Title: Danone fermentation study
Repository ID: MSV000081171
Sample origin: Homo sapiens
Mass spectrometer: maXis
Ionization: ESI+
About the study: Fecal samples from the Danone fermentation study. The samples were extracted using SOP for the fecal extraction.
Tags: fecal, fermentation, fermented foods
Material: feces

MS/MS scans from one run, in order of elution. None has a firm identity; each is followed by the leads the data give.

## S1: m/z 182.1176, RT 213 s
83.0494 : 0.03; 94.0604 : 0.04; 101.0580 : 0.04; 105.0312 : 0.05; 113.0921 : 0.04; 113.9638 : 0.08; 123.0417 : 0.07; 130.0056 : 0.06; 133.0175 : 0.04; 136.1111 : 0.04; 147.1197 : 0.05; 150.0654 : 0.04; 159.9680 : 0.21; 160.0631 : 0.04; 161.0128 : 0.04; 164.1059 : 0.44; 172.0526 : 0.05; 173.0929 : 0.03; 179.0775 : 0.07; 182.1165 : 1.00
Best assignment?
Likely formula C10H15NO2 ([M+H]+, ion C10H16NO2+).

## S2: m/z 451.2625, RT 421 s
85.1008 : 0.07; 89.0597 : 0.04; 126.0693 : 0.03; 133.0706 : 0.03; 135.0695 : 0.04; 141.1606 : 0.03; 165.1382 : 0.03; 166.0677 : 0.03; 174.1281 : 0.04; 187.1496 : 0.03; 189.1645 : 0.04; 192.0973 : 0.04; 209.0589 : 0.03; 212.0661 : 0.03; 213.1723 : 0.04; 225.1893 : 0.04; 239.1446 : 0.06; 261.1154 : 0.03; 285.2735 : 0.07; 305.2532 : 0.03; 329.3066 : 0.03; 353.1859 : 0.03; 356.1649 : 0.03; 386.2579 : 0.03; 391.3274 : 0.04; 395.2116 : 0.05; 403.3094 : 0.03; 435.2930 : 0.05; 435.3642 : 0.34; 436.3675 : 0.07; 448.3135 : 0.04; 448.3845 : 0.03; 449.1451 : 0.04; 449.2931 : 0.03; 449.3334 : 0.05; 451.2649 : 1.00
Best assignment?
Fragments with one fitting formula: 174.1281 C12H16N+, 165.1382 C10H17N2+, 89.0597 C4H9O2+, 85.1008 C6H13+.

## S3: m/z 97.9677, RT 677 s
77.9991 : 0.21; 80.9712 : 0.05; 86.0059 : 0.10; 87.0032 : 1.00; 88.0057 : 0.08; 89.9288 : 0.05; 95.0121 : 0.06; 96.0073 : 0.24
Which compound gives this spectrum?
Unassigned.

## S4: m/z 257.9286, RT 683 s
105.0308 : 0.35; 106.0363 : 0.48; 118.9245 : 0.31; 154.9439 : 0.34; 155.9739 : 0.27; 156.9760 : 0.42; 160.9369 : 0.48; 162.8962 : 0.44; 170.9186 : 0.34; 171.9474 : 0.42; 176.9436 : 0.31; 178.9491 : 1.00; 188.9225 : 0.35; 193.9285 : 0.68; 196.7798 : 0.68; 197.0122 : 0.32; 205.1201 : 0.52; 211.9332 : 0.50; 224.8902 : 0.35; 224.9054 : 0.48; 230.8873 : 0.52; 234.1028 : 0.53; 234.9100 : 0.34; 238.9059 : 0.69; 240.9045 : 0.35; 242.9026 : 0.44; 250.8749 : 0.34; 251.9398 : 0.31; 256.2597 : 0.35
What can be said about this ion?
Likely inorganic or metal-containing ion.
